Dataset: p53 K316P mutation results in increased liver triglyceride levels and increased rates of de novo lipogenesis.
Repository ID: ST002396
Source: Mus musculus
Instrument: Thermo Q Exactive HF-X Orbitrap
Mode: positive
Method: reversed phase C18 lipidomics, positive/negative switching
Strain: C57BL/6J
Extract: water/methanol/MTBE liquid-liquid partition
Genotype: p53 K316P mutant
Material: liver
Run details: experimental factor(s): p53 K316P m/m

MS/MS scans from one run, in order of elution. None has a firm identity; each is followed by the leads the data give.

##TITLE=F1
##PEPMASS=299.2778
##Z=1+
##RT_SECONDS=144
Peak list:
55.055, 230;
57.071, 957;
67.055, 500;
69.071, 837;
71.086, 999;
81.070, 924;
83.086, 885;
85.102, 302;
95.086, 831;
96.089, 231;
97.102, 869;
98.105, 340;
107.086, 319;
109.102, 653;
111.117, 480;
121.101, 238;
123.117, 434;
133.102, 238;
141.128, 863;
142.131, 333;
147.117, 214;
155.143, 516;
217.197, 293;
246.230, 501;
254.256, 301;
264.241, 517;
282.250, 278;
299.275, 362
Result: Neutral losses: H2O + NH3 to 264.241, CH3NO to 254.256. Low-mass fragments fit 111.117 C8H15+, 97.102 C7H13+, 95.086 C7H11+, 85.102 C6H13+, 83.086 C6H11+, 81.070 C6H9+, 71.086 C5H11+, 69.071 C5H9+, 67.055 C5H7+, 57.071 C4H9+, 55.055 C4H7+. No formula scored well. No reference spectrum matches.

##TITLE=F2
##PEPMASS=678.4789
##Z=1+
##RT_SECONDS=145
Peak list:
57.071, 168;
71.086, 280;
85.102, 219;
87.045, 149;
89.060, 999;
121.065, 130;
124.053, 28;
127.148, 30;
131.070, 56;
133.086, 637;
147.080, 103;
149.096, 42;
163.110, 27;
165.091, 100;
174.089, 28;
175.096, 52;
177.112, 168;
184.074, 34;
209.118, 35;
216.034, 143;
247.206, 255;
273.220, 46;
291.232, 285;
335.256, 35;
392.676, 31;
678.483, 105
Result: [M+NH4]+ of C35H64O11; a weak lead is CC(C)CCCCCCc1ccc(OCCOCCOCCOCCOCCOCCOCCOCCOCCOCCO)cc1 or something close to it. Likely class: Phenol ethers.
Chance of each structure for C35H64O11 [M+NH4]+: CCCCCCCCCc1ccc(OCCOCCOCCOCCOCCOCCOCCOCCOCCOCCO)cc1: 29%; CCCCCCC(C)(C)c1ccc(OCCOCCOCCOCCOCCOCCOCCOCCOCCOCCO)cc1: 14%; CC(C)C(C)CC(C)(C)c1ccc(OCCOCCOCCOCCOCCOCCOCCOCCOCCOCCO)cc1: 6%; CC(C)CCCCCCc1ccc(OCCOCCOCCOCCOCCOCCOCCOCCOCCOCCO)cc1: 3%; not listed: 48%
Peak assignments: 57.071 = C4H9+; 71.086 = C5H11+; 85.102 = C6H13+; 87.045 = C4H7O2+; 89.060 = C4H9O2+; 121.065 = C8H9O+; 131.070 = C6H11O3+; 133.086 = C6H13O3+; 147.080 = C10H11O+; 149.096 = C10H13O+; 175.096 = C8H15O4+; 177.112 = C8H17O4+; 247.206 = C17H27O+; 291.232 = C19H31O2+; 678.483 = precursor

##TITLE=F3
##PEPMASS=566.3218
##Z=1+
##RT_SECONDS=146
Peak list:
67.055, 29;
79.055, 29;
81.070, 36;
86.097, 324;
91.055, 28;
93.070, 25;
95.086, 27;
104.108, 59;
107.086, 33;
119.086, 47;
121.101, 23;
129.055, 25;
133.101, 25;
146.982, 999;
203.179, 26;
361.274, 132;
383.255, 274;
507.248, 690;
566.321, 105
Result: Ion C28H50NNaO7P+, likely [M+Na]+ of C28H50NO7P; structure open. Likely class: Glycerophospholipids.
Peak assignments: 86.097 = C5H12N+; 104.108 = C5H14NO+; 119.086 = C9H11+; 146.982 = C2H5NaO4P+; 507.248 = C25H41NaO7P+ (C3H9N lost); 566.321 = precursor

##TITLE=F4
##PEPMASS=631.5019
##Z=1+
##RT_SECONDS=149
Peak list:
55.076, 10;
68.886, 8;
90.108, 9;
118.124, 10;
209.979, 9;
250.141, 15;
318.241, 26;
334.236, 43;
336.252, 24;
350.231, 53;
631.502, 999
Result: Tentative composition C36H68N2NaO5+.
Peak assignments: 318.241 = C18H33NNaO2+; 334.236 = C18H33NNaO3+; 336.252 = C18H35NNaO3+; 350.231 = C18H33NNaO4+; 631.502 = precursor

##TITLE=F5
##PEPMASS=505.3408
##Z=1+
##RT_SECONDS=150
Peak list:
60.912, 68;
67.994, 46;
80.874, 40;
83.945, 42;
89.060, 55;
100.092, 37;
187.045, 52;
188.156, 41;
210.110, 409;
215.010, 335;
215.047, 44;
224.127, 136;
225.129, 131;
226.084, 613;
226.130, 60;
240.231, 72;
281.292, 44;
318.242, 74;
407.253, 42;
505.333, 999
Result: Low-mass fragments fit 89.060 C4H9O2+. Ranked ion formulas (unconfirmed): C25H50N2O6P+ (66% of fragment height). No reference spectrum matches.

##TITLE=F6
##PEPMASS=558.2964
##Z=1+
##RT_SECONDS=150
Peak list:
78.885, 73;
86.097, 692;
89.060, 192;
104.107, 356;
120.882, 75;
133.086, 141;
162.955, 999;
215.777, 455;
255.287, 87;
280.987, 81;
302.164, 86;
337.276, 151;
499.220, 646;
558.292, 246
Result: Probably LPC 18:2, C26H50NO7P, as [M+K]+. A better scan would help confirm this.
Peak assignments: 86.097 = C5H12N+; 104.107 = C5H14NO+; 162.955 = C2H5KO4P+; 337.276 = C21H37O3+; 558.292 = precursor

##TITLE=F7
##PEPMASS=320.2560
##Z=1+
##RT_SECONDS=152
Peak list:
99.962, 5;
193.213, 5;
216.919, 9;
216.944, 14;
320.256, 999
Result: Ion formula C18H35NNaO2+; adduct and structure open. This ion alone may not settle the call.

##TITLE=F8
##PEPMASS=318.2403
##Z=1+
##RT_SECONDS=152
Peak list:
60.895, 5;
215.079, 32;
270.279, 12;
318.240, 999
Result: Ion formula C18H33NNaO2+; adduct and structure open. This ion alone may not settle the call.

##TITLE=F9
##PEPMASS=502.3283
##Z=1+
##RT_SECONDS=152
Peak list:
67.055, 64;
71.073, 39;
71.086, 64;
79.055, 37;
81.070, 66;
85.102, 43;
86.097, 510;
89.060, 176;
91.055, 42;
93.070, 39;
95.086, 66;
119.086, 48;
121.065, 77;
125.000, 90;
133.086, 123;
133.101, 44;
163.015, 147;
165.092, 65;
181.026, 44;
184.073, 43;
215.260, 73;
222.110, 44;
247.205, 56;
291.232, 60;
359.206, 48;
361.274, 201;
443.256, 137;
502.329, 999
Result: Tentative composition C26H49NO6P+. The spectrum may be mixed.
Peak assignments: 67.055 = C5H7+; 71.086 = C5H11+; 79.055 = C6H7+; 81.070 = C6H9+; 85.102 = C6H13+; 86.097 = C5H12N+; 91.055 = C7H7+; 93.070 = C7H9+; 95.086 = C7H11+; 119.086 = C9H11+; 121.065 = C8H9O+; 125.000 = C2H6O4P+; 133.101 = C10H13+; 163.015 = C5H8O4P+; 165.092 = C10H13O2+; 181.026 = C5H10O5P+; 184.073 = C5H15NO4P+; 291.232 = C19H31O2+; 361.274 = C23H37O3+; 443.256 = C23H40O6P+ (C3H9N lost); 502.329 = precursor

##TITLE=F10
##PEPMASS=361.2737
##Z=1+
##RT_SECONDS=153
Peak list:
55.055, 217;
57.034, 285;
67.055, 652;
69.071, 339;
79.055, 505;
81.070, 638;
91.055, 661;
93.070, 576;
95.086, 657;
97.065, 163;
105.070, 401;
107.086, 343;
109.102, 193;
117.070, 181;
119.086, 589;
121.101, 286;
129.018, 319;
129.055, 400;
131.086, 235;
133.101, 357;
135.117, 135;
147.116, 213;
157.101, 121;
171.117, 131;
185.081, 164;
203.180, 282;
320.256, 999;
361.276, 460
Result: Ion formula C23H37O3+; adduct and structure open.
Peak assignments: 55.055 = C4H7+; 57.034 = C3H5O+; 67.055 = C5H7+; 69.071 = C5H9+; 79.055 = C6H7+; 81.070 = C6H9+; 91.055 = C7H7+; 93.070 = C7H9+; 95.086 = C7H11+; 97.065 = C6H9O+; 105.070 = C8H9+; 107.086 = C8H11+; 109.102 = C8H13+; 117.070 = C9H9+; 119.086 = C9H11+; 121.101 = C9H13+; 129.055 = C6H9O3+; 131.086 = C10H11+; 133.101 = C10H13+; 135.117 = C10H15+; 147.116 = C11H15+; 157.101 = C12H13+; 171.117 = C13H15+; 203.180 = C15H23+; 361.276 = precursor

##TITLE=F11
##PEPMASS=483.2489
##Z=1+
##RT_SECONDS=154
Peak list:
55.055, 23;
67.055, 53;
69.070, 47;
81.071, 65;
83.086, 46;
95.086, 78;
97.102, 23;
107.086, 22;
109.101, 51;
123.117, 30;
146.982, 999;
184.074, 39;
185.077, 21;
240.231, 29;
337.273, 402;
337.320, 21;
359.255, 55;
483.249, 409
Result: Tentative composition C23H41NaO7P+. This ion alone may not settle the call.
Peak assignments: 67.055 = C5H7+; 69.070 = C5H9+; 81.071 = C6H9+; 83.086 = C6H11+; 95.086 = C7H11+; 109.101 = C8H13+; 146.982 = C2H5NaO4P+; 337.273 = C19H38NaO3+; 483.249 = precursor

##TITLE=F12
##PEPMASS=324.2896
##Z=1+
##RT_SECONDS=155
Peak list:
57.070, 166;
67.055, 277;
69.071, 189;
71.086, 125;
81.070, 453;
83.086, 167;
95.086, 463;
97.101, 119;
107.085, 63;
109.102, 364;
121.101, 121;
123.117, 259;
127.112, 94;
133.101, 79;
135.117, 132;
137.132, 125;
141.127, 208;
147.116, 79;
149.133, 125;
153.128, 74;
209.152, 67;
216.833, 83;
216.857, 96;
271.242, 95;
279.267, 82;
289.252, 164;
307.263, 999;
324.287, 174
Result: Ion C20H38NO2+, likely [M+NH4]+ of C20H34O2; structure open.
Peak assignments: 57.070 = C4H9+; 67.055 = C5H7+; 69.071 = C5H9+; 71.086 = C5H11+; 81.070 = C6H9+; 83.086 = C6H11+; 95.086 = C7H11+; 97.101 = C7H13+; 107.085 = C8H11+; 109.102 = C8H13+; 121.101 = C9H13+; 123.117 = C9H15+; 127.112 = C8H15O+; 133.101 = C10H13+; 135.117 = C10H15+; 137.132 = C10H17+; 141.127 = C9H17O+; 147.116 = C11H15+; 149.133 = C11H17+; 153.128 = C10H17O+; 271.242 = C20H31+ (2 H2O + NH3 lost); 307.263 = C20H35O2+ (NH3 lost)

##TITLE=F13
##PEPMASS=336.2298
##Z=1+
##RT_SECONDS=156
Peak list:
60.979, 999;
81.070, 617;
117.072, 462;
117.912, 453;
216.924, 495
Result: Ion formula C18H35KNO2+; adduct and structure open. This ion alone may not settle the call.

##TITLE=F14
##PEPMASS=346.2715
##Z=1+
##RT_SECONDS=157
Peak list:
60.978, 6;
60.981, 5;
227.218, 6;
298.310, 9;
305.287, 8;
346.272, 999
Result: Ion formula C20H37NNaO2+; adduct and structure open. This ion alone may not settle the call.

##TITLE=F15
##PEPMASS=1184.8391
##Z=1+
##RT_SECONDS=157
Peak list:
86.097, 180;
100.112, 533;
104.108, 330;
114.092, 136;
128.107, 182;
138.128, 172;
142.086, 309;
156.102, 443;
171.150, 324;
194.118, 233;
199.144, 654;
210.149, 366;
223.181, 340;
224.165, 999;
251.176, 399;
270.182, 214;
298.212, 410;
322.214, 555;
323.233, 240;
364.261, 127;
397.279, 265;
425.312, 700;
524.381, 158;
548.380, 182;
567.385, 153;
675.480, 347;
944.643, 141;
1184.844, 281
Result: [M+H]+ of C62H109N11O11; a weak lead is CC=CCC(C)C=C1C(=O)NC(CC)C(=O)N(C)CC(=O)N(C)C(CC(C)C)C(=O)NC(C(C)C)C(=O)N(C)C(CC(C)C)C(=O)NC(C)C(=O)NC(C)C(=O)N(C)C(CC(C)C)C(=O)N(C)C(CC(C)C)C(=O)N(C)C(C(C)C)C(=O)N1C or something close to it.
Chance of each structure: CC=CCC(C)C=C1C(=O)NC(CC)C(=O)N(C)CC(=O)N(C)C(CC(C)C)C(=O)NC(C(C)C)C(=O)N(C)C(CC(C)C)C(=O)NC(C)C(=O)NC(C)C(=O)N(C)C(CC(C)C)C(=O)N(C)C(CC(C)C)C(=O)N(C)C(C(C)C)C(=O)N1C as [M+H]+: 21%; CC=CCC(C)C1CC(C)C2C(=O)N(C)C1C(=O)NC(CC)C(=O)N(C)CC(=O)N(C)C(CC(C)C)C(=O)NC(C(C)C)C(=O)N(C)C(CC(C)C)C(=O)NC(C)C(=O)NC(C)C(=O)N(C)C(CC(C)C)C(=O)N(C)C(CC(C)C)C(=O)N2C as [M+H]+: 5%; Isocyclosporin A, CC=CCC(C)C1OC(=O)C(C(C)C)N(C)C(=O)C(CC(C)C)N(C)C(=O)C(CC(C)C)N(C)C(=O)C(C)NC(=O)C(C)NC(=O)C(CC(C)C)N(C)C(=O)C(C(C)C)NC(=O)C(CC(C)C)N(C)C(=O)CN(C)C(=O)C(CC)NC(=O)C1NC as [M+H-H2O]+: 3%; not listed: 71%
Peak assignments: 86.097 = C5H12N+; 100.112 = C6H14N+; 104.108 = C5H14NO+; 114.092 = C6H12NO+; 128.107 = C7H14NO+; 138.128 = C9H16N+; 142.086 = C7H12NO2+; 156.102 = C8H14NO2+; 171.150 = C9H19N2O+; 194.118 = C11H16NO2+; 210.149 = C12H20NO2+; 223.181 = C13H23N2O+; 224.165 = C13H22NO2+; 251.176 = C14H23N2O2+; 270.182 = C13H24N3O3+; 322.214 = C17H28N3O3+; 364.261 = C20H34N3O3+; 944.643 = C50H86N7O10+; 1184.844 = precursor

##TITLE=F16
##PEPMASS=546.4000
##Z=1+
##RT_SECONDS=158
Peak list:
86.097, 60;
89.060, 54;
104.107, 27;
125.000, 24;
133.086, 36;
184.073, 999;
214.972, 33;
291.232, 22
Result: Low-mass fragments fit 89.060 C4H9O2+, 86.097 C5H12N+. No formula scored well. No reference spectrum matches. The spectrum may be mixed.

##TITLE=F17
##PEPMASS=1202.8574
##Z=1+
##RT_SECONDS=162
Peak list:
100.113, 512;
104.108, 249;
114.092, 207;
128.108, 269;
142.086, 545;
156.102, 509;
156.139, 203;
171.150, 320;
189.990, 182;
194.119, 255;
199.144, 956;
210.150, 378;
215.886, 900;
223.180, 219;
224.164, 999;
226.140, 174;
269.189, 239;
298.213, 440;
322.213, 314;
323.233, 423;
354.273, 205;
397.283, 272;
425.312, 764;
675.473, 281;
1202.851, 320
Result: Low-mass fragments fit 171.150 C9H19N2O+, 156.139 C9H18NO+, 128.108 C7H14NO+, 114.092 C6H12NO+, 104.108 C5H14NO+, 100.113 C6H14N+. No formula scored well. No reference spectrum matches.

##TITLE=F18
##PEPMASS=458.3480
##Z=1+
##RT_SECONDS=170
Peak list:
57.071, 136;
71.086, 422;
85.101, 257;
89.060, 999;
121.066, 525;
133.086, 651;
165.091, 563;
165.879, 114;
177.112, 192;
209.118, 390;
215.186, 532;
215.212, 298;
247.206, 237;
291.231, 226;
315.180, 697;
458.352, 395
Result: [M+NH4]+ of C25H44O6; a weak lead is CCCCCCCCCc1ccc(OCCOCCOCCOCCOCCO)cc1 or something close to it. Likely class: Benzene and substituted derivatives.
Chance of each structure for C25H44O6 [M+NH4]+: CCCCCCC(C)(C)c1ccc(OCCOCCOCCOCCOCCO)cc1: 28%; CCCCCCCCCc1ccc(OCCOCCOCCOCCOCCO)cc1: 14%; not listed: 58%
Peak assignments: 57.071 = C4H9+; 71.086 = C5H11+; 85.101 = C6H13+; 121.066 = C8H9O+; 165.091 = C10H13O2+; 209.118 = C12H17O3+; 247.206 = C17H27O+; 315.180 = C16H27O6+; 458.352 = precursor

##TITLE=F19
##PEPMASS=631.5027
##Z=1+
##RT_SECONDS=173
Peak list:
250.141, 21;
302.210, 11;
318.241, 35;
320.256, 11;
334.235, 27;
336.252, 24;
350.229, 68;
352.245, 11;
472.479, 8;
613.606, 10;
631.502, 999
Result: Tentative composition C36H68N2NaO5+.
Peak assignments: 250.141 = C12H21NNaO3+; 302.210 = C17H29NNaO2+; 318.241 = C18H33NNaO2+; 320.256 = C18H35NNaO2+; 334.235 = C18H33NNaO3+; 336.252 = C18H35NNaO3+; 472.479 = C32H60N2+•; 631.502 = precursor
